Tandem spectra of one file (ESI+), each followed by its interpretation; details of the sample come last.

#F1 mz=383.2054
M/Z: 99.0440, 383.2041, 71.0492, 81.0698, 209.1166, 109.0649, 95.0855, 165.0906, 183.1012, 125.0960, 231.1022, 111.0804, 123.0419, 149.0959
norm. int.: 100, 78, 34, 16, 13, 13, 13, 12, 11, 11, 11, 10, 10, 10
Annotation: By mass alone: 149.0959 C10H13O+, 125.0960 C8H13O+, 111.0804 C7H11O+, 109.0649 C7H9O+, 99.0440 C5H7O2+, 95.0855 C7H11+, 81.0698 C6H9+, 71.0492 C4H7O+. Tentative formulas, best first: C20H31O7+ (87% of fragment height). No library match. RT 262 s.

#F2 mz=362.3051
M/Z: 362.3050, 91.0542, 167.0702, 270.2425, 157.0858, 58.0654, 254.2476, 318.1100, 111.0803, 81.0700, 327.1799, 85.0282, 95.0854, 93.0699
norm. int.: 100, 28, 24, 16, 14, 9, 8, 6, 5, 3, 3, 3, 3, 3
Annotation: Tentatively C[N+](C)(CCCCCCCCCCCCCC(=O)O)Cc1ccccc1 or a related isomer (C23H40NO2, [M]+). (p = 0.54). RT 264 s.
Assigned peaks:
- 58.0654 C3H8N+
- 81.0700 C6H9+
- 85.0282 C4H5O2+
- 91.0542 C7H7+
- 93.0699 C7H9+
- 95.0854 C7H11+
- 111.0803 C7H11O+
- 254.2476 C16H32NO+ (C7H8O lost)
- 270.2425 C16H32NO2+ (C7H8 lost)
- 362.3050 precursor
Chance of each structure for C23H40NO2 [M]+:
- 0.54 C[N+](C)(CCCCCCCCCCCCCC(=O)O)Cc1ccccc1
- 0.46 none of these

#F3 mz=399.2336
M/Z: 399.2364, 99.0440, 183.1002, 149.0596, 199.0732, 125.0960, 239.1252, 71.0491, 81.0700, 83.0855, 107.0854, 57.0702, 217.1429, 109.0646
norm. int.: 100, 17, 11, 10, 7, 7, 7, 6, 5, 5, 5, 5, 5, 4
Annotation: C19H36NaO7+; most likely C19H36O7 as [M+Na]+. No structure assigned. This scan alone may not settle the call. (p = 0.72). RT 265 s.
Assigned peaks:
- 57.0702 C4H9+
- 71.0491 C4H7O+
- 81.0700 C6H9+
- 83.0855 C6H11+
- 99.0440 C5H7O2+
- 107.0854 C8H11+
- 109.0646 C7H9O+
- 125.0960 C8H13O+
- 149.0596 C9H9O2+
- 217.1429 C11H21O4+ (C8H15NaO3 lost)
- 239.1252 C11H20NaO4+ (C8H16O3 lost)
- 399.2364 precursor

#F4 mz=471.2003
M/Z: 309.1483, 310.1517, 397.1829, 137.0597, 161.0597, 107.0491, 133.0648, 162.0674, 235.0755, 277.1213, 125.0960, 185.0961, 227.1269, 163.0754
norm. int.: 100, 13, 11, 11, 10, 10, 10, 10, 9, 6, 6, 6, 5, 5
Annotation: Ion formula probably C26H31O8+. (p = 0.75). RT 265 s.
Assigned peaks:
- 107.0491 C7H7O+
- 125.0960 C8H13O+
- 133.0648 C9H9O+
- 137.0597 C8H9O2+
- 161.0597 C10H9O2+
- 162.0674 C10H10O2+•
- 163.0754 C10H11O2+
- 185.0961 C13H13O+
- 227.1269 C12H19O4+
- 235.0755 C16H11O2+
- 277.1213 C19H17O2+ (C7H14O6 lost)
- 309.1483 C20H21O3+ (C6H10O5 lost)

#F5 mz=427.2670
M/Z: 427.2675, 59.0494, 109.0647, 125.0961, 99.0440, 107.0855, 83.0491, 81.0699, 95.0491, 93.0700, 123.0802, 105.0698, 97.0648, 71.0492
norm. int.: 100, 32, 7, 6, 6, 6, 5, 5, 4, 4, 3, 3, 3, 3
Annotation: By mass alone: 125.0961 C8H13O+, 123.0802 C8H11O+, 109.0647 C7H9O+, 107.0855 C8H11+, 105.0698 C8H9+, 99.0440 C5H7O2+, 97.0648 C6H9O+, 95.0491 C6H7O+, 93.0700 C7H9+, 83.0491 C5H7O+, 81.0699 C6H9+, 71.0492 C4H7O+, 59.0494 C3H7O+. Formula: undetermined. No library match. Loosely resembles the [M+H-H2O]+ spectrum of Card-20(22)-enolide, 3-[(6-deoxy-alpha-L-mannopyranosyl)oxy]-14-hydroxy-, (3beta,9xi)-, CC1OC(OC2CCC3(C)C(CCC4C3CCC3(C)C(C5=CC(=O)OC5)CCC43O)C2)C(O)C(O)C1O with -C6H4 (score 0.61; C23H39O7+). RT 266 s.

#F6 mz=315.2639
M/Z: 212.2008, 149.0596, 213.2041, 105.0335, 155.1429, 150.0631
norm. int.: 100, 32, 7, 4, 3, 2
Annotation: Tentatively 2-[3-(decanoylamino)propyl-dimethylazaniumyl]acetate, CCCCCCCCCC(=O)NCCC[N+](C)(C)CC(=O)[O-] (C17H34N2O3, [M+H]+). (p = 0.52). RT 268 s.
Assigned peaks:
- 105.0335 C7H5O+
- 149.0596 C9H9O2+ (C8H26N2O lost)
- 212.2008 C13H26NO+ (C4H9NO2 lost)
Chance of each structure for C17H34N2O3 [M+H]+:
- 0.52 2-[3-(decanoylamino)propyl-dimethylazaniumyl]acetate, CCCCCCCCCC(=O)NCCC[N+](C)(C)CC(=O)[O-]
- 0.48 none of these

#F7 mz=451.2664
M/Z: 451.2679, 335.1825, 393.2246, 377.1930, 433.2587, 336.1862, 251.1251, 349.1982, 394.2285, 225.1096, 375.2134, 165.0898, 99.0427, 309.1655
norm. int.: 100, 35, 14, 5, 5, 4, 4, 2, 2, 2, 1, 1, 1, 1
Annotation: Ion formula probably C23H40NaO7+. This scan alone may not settle the call. (p = 0.74). RT 268 s.
Assigned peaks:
- 225.1096 C10H18NaO4+
- 251.1251 C12H20NaO4+
- 335.1825 C17H28NaO5+ (C6H12O2 lost)
- 349.1982 C18H30NaO5+ (C5H10O2 lost)
- 375.2134 C20H32NaO5+ (C3H8O2 lost)
- 377.1930 C19H30NaO6+ (C4H10O lost)
- 393.2246 C20H34NaO6+ (C3H6O lost)
- 451.2679 precursor

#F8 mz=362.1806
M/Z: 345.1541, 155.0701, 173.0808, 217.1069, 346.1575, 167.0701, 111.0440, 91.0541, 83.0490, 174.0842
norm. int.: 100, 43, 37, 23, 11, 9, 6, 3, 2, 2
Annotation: Tentatively 1,4,11,14-tetraoxacycloicosane-5,10,15,20-tetrone, O=C1CCCCC(=O)OCCOC(=O)CCCCC(=O)OCCO1 (C16H24O8, [M+NH4]+). Likely class: Carboxylic acids and derivatives. (p = 0.53). RT 272 s.
Assigned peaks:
- 111.0440 C6H7O2+
- 155.0701 C8H11O3+
- 167.0701 C9H11O3+ (C7H17NO5 lost)
- 173.0808 C8H13O4+ (C8H15NO4 lost)
- 217.1069 C10H17O5+ (C6H11NO3 lost)
- 345.1541 C16H25O8+ (NH3 lost)
Chance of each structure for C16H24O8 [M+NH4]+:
- 0.53 1,4,11,14-tetraoxacycloicosane-5,10,15,20-tetrone, O=C1CCCCC(=O)OCCOC(=O)CCCCC(=O)OCCO1
- 0.03 1,6,11,16-tetraoxacycloicosane-2,5,12,15-tetrone, O=C1CCC(=O)OCCCCOC(=O)CCC(=O)OCCCCO1
- 0.44 none of these

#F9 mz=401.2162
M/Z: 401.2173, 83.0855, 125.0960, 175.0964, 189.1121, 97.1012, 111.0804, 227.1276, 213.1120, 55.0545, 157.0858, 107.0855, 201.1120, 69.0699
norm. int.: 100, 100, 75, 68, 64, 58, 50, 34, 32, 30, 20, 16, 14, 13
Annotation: Ion formula probably C20H33O8+. (p = 0.70). RT 273 s.
Assigned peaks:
- 55.0545 C4H7+
- 69.0699 C5H9+
- 83.0855 C6H11+
- 97.1012 C7H13+
- 107.0855 C8H11+
- 111.0804 C7H11O+
- 125.0960 C8H13O+
- 157.0858 C8H13O3+
- 175.0964 C8H15O4+
- 189.1121 C9H17O4+
- 201.1120 C10H17O4+
- 213.1120 C11H17O4+ (C9H16O4 lost)
- 227.1276 C12H19O4+ (C8H14O4 lost)
- 401.2173 precursor

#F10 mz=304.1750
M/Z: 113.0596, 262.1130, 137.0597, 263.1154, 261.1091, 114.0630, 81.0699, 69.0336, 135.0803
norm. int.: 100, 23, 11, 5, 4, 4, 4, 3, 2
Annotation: [M+NH4]+ of C14H22O6, probably C=C(C)C(=O)OCCOCCOCCOC(=O)C(=C)C. (p = 0.72). RT 273 s.
Assigned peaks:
- 113.0596 C6H9O2+ (piece *CCOC(=O)C(=C)C)
- 137.0597 C8H9O2+ (C6H17NO4 lost)
Chance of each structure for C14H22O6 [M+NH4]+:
- 0.72 C=C(C)C(=O)OCCOCCOCCOC(=O)C(=C)C
- 0.28 none of these

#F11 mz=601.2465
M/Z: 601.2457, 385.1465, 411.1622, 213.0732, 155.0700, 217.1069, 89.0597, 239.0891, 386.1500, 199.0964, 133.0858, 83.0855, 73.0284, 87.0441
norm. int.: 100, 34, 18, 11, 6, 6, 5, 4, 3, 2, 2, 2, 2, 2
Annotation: C26H42NaO14+; most likely C26H42O14 as [M+Na]+. No structure assigned. (p = 0.83). RT 274 s.
Assigned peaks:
- 73.0284 C3H5O2+
- 83.0855 C6H11+
- 87.0441 C4H7O2+
- 89.0597 C4H9O2+
- 133.0858 C6H13O3+
- 155.0700 C8H11O3+
- 199.0964 C10H15O4+
- 213.0732 C8H14NaO5+
- 217.1069 C10H17O5+
- 239.0891 C10H16NaO5+
- 385.1465 C16H26NaO9+
- 411.1622 C18H28NaO9+ (C8H14O5 lost)
- 601.2457 precursor

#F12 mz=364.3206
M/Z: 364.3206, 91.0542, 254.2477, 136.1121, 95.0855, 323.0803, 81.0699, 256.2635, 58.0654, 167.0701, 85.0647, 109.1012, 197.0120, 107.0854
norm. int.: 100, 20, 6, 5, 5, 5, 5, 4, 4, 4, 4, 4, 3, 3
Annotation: Ion formula probably C23H42NO2+. The call may need more than this one scan. (p = 0.70). RT 276 s.
Assigned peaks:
- 58.0654 C3H8N+
- 81.0699 C6H9+
- 85.0647 C5H9O+
- 91.0542 C7H7+
- 95.0855 C7H11+
- 107.0854 C8H11+
- 109.1012 C8H13+
- 136.1121 C9H14N+
- 254.2477 C16H32NO+ (C7H10O lost)
- 256.2635 C16H34NO+ (C7H8O lost)
- 364.3206 precursor

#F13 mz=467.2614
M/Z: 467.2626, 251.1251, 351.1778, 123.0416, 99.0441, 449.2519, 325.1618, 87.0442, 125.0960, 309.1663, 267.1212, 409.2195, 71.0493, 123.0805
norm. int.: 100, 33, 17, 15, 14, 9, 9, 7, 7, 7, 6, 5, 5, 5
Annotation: Ion formula probably C23H40NaO8+. (p = 0.59). RT 278 s.
Assigned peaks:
- 71.0493 C4H7O+
- 87.0442 C4H7O2+
- 99.0441 C5H7O2+
- 123.0416 C5H8NaO2+
- 123.0805 C8H11O+
- 125.0960 C8H13O+
- 251.1251 C12H20NaO4+
- 309.1663 C15H26NaO5+ (C8H14O3 lost)
- 325.1618 C15H26NaO6+ (C8H14O2 lost)
- 351.1778 C17H28NaO6+ (C6H12O2 lost)
- 409.2195 C20H34NaO7+ (C3H6O lost)
- 449.2519 C23H38NaO7+ (H2O lost)
- 467.2626 precursor

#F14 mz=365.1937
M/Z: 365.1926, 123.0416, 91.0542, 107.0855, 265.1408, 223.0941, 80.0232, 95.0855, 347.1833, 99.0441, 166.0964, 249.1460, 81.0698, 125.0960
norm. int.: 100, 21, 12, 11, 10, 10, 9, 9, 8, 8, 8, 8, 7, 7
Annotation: Ion formula probably C18H30NaO6+. This scan alone may not settle the call. (p = 0.75). RT 281 s.
Assigned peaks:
- 81.0698 C6H9+
- 91.0542 C7H7+
- 95.0855 C7H11+
- 99.0441 C5H7O2+
- 107.0855 C8H11+
- 123.0416 C5H8NaO2+
- 125.0960 C8H13O+
- 223.0941 C10H16NaO4+ (C8H14O2 lost)
- 249.1460 C13H22NaO3+ (C5H8O3 lost)
- 265.1408 C13H22NaO4+ (C5H8O2 lost)
- 347.1833 C18H28NaO5+ (H2O lost)
- 365.1926 precursor

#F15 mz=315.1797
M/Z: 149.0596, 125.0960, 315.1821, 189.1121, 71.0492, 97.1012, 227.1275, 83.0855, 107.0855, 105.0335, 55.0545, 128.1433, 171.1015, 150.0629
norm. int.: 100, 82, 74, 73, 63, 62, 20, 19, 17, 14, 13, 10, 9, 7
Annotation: By mass alone: 171.1015 C9H15O3+, 128.1433 C8H18N+, 125.0960 C8H13O+, 107.0855 C8H11+, 97.1012 C7H13+, 83.0855 C6H11+, 71.0492 C4H7O+, 55.0545 C4H7+. Formula: undetermined. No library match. RT 281 s.

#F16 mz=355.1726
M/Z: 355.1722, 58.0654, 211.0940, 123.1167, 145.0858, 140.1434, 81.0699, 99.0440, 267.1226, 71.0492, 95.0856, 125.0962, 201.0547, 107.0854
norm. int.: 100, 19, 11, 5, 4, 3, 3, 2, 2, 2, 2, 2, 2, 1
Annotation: Ion formula probably C16H28NaO7+. (p = 0.59). RT 281 s.
Assigned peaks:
- 71.0492 C4H7O+
- 81.0699 C6H9+
- 95.0856 C7H11+
- 99.0440 C5H7O2+
- 107.0854 C8H11+
- 123.1167 C9H15+
- 125.0962 C8H13O+
- 145.0858 C7H13O3+
- 211.0940 C9H16NaO4+ (C7H12O3 lost)
- 267.1226 C14H19O5+ (C2H9NaO2 lost)
- 355.1722 precursor

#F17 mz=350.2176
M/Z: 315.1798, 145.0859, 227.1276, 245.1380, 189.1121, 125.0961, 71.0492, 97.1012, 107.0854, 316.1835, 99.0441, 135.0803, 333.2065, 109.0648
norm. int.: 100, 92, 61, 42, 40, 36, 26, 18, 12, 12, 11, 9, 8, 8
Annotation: Ion formula probably C16H32NO7+. RT 282 s.
Assigned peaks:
- 71.0492 C4H7O+
- 97.1012 C7H13+
- 99.0441 C5H7O2+
- 107.0854 C8H11+
- 109.0648 C7H9O+
- 125.0961 C8H13O+
- 135.0803 C9H11O+
- 145.0859 C7H13O3+
- 189.1121 C9H17O4+ (C7H15NO3 lost)
- 245.1380 C12H21O5+ (C4H11NO2 lost)
- 315.1798 C16H27O6+ (H2O + NH3 lost)

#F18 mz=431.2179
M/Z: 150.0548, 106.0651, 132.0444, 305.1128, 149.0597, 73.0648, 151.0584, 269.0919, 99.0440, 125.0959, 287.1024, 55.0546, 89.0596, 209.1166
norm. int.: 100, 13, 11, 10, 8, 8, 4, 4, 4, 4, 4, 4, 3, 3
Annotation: C23H31N2O6+; most likely C23H30N2O6 as [M+H]+. No structure assigned. (p = 0.88). RT 282 s.
Assigned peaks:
- 73.0648 C4H9O+
- 99.0440 C5H7O2+
- 106.0651 C7H8N+
- 132.0444 C8H6NO+
- 149.0597 C9H9O2+
- 150.0548 C8H8NO2+
- 269.0919 C15H13N2O3+ (C8H18O3 lost)
- 305.1128 C15H17N2O5+ (C8H14O lost)
Chance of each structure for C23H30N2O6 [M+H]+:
- 0.11 O=C(Nc1ccc(Cc2ccc(NC(=O)OCCCCO)cc2)cc1)OCCCCO
- 0.03 CC(C)(CO)OC(=O)Nc1ccc(Cc2ccc(NC(=O)OC(C)(C)CO)cc2)cc1 (in silico)
- 0.86 none of these

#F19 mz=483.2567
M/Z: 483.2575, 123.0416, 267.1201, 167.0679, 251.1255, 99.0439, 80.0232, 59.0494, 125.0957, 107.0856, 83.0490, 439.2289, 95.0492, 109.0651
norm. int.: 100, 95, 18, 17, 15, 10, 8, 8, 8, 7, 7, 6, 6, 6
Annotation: Ion formula probably C23H40NaO9+. (p = 0.59). RT 283 s.
Assigned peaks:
- 59.0494 C3H7O+
- 83.0490 C5H7O+
- 95.0492 C6H7O+
- 99.0439 C5H7O2+
- 107.0856 C8H11+
- 109.0651 C7H9O+
- 123.0416 C5H8NaO2+
- 125.0957 C8H13O+
- 167.0679 C7H12NaO3+
- 251.1255 C12H20NaO4+
- 267.1201 C12H20NaO5+
- 439.2289 C21H36NaO8+ (C2H4O lost)
- 483.2575 precursor

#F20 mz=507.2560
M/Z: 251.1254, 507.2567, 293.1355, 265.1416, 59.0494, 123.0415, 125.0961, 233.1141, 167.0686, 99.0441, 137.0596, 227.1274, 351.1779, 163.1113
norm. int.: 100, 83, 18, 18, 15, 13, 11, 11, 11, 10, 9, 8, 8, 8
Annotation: C25H40NaO9+; most likely C25H40O9 as [M+Na]+. No structure assigned. (p = 0.76). RT 283 s.
Assigned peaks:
- 59.0494 C3H7O+
- 99.0441 C5H7O2+
- 123.0415 C5H8NaO2+
- 125.0961 C8H13O+
- 137.0596 C8H9O2+
- 163.1113 C11H15O+
- 167.0686 C7H12NaO3+
- 227.1274 C12H19O4+
- 233.1141 C12H18NaO3+
- 251.1254 C12H20NaO4+
- 265.1416 C13H22NaO4+
- 293.1355 C14H22NaO5+
- 351.1779 C17H28NaO6+ (C8H12O3 lost)
- 507.2567 precursor

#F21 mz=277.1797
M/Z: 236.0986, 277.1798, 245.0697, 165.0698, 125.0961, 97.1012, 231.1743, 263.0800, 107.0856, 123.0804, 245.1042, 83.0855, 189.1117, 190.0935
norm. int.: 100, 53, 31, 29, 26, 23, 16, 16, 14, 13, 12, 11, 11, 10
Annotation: The ion is C17H25O3+. RT 289 s.

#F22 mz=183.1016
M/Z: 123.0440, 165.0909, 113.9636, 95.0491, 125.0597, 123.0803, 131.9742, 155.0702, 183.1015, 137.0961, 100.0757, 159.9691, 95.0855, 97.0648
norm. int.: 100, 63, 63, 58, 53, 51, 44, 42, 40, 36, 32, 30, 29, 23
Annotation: C10H15O3+; most likely C10H14O3 as [M+H]+. No structure assigned. (p = 0.79). RT 290 s.
Assigned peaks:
- 95.0491 C6H7O+ (C4H8O2 lost)
- 95.0855 C7H11+ (C3H4O3 lost)
- 97.0648 C6H9O+ (C4H6O2 lost)
- 123.0440 C7H7O2+ (C3H8O lost)
- 123.0803 C8H11O+ (C2H4O2 lost)
- 125.0597 C7H9O2+ (C3H6O lost)
- 137.0961 C9H13O+ (CH2O2 lost)
- 155.0702 C8H11O3+ (C2H4 lost)
- 165.0909 C10H13O2+ (H2O lost)
- 183.1015 precursor

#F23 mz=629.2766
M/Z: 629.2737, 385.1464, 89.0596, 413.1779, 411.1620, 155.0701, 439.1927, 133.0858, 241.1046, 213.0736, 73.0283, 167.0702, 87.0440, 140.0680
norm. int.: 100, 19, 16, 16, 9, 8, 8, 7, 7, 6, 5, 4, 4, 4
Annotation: By mass alone: 155.0701 C8H11O3+, 133.0858 C6H13O3+, 89.0596 C4H9O2+, 87.0440 C4H7O2+, 73.0283 C3H5O2+. Often a marker: 133.0858 (polyethylene glycol unit), 89.0596 (polyethylene glycol unit); isomers are possible. Formula: undetermined. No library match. RT 291 s.

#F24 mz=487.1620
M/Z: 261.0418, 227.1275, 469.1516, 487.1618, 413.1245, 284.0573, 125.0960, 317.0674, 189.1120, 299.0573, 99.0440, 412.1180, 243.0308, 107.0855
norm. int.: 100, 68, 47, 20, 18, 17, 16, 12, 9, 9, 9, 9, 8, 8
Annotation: Neutral losses: H2O to 469.1516. By mass alone: 125.0960 C8H13O+, 107.0855 C8H11+, 99.0440 C5H7O2+. Tentative formulas, best first: C29H24N2NaO4+ (90% of fragment height); C21H28N4NaO6S+ (97% of fragment height). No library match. RT 291 s.

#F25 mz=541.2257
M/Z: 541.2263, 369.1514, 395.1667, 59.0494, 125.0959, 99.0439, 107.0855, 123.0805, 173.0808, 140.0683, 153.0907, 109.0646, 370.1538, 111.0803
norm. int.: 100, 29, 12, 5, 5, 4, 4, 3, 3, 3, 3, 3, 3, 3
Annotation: C24H38NaO12+; most likely C24H38O12 as [M+Na]+. No structure assigned. This scan alone may not settle the call. (p = 0.92). RT 292 s.
Assigned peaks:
- 59.0494 C3H7O+
- 99.0439 C5H7O2+
- 107.0855 C8H11+
- 109.0646 C7H9O+
- 111.0803 C7H11O+
- 123.0805 C8H11O+
- 125.0959 C8H13O+
- 153.0907 C9H13O2+
- 173.0808 C8H13O4+
- 369.1514 C16H26NaO8+ (C8H12O4 lost)
- 395.1667 C18H28NaO8+ (C6H10O4 lost)
- 541.2263 precursor
Chance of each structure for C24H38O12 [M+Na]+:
- 0.14 O=C(O)CCCCC(=O)OCCOC(=O)CCCCCCC(=O)OCCOC(=O)CCCCC(=O)O (in silico)
- 0.86 none of these

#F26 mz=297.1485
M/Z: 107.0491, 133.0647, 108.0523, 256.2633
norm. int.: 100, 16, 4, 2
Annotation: C19H21O3+; most likely C19H20O3 as [M+H]+. No structure assigned. (p = 0.87). RT 294 s.
Assigned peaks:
- 107.0491 C7H7O+ (C12H14O2 lost)
- 133.0647 C9H9O+ (C10H12O2 lost)
Chance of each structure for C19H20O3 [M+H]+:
- 0.37 Platyphyllenone, O=C(C=CCCc1ccc(O)cc1)CCc1ccc(O)cc1
- 0.63 none of these

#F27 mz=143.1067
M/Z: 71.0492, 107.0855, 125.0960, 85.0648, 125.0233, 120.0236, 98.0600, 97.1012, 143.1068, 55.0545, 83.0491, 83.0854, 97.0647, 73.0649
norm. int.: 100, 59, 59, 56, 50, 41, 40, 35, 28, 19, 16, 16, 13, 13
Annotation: C8H15O2+; most likely C8H14O2 as [M+H]+. No structure assigned. (p = 0.85). RT 294 s.
Assigned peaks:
- 55.0545 C4H7+ (C4H8O2 lost)
- 71.0492 C4H7O+ (C4H8O lost)
- 73.0649 C4H9O+ (C4H6O lost)
- 83.0491 C5H7O+ (C3H8O lost)
- 83.0854 C6H11+ (C2H4O2 lost)
- 85.0648 C5H9O+ (C3H6O lost)
- 97.0647 C6H9O+ (C2H6O lost)
- 97.1012 C7H13+ (CH2O2 lost)
- 107.0855 C8H11+ (2 H2O lost)
- 125.0960 C8H13O+ (H2O lost)
- 143.1068 precursor

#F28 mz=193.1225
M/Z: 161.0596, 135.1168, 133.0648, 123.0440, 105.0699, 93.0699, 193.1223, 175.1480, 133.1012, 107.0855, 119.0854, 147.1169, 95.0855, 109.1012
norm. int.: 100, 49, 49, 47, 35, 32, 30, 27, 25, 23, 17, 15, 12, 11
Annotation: The ion is C12H17O2+. (p = 1.00). RT 298 s.
Assigned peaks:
- 93.0699 C7H9+ (C5H8O2 lost)
- 95.0855 C7H11+ (C5H6O2 lost)
- 105.0699 C8H9+ (C4H8O2 lost)
- 107.0855 C8H11+ (C4H6O2 lost)
- 109.1012 C8H13+ (C4H4O2 lost)
- 119.0854 C9H11+ (C3H6O2 lost)
- 123.0440 C7H7O2+ (C5H10 lost)
- 133.0648 C9H9O+ (C3H8O lost)
- 133.1012 C10H13+ (C2H4O2 lost)
- 135.1168 C10H15+ (C2H2O2 lost)
- 147.1169 C11H15+ (CH2O2 lost)
- 193.1223 precursor

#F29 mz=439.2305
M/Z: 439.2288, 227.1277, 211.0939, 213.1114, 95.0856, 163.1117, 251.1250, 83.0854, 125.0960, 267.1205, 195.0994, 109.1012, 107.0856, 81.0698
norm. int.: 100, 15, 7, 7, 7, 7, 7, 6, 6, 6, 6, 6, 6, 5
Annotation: C21H36NaO8+; most likely C21H36O8 as [M+Na]+. No structure assigned. This scan alone may not settle the call. (p = 0.91). RT 302 s.
Assigned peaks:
- 81.0698 C6H9+
- 83.0854 C6H11+
- 95.0856 C7H11+
- 107.0856 C8H11+
- 109.1012 C8H13+
- 125.0960 C8H13O+
- 163.1117 C11H15O+
- 195.0994 C9H16NaO3+
- 211.0939 C9H16NaO4+
- 213.1114 C11H17O4+
- 227.1277 C12H19O4+
- 251.1250 C12H20NaO4+ (C9H16O4 lost)
- 267.1205 C12H20NaO5+ (C9H16O3 lost)
- 439.2288 precursor

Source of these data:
Source given for the study: built environment
Acquired on: Q Exactive
Run details: surface location: cafe counter; material: plastic surface swab; method: C18 positive ESI Q Exactive Plus; extract: 50% ethanol; setting: office building
Study: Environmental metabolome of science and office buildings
Tags: built environment
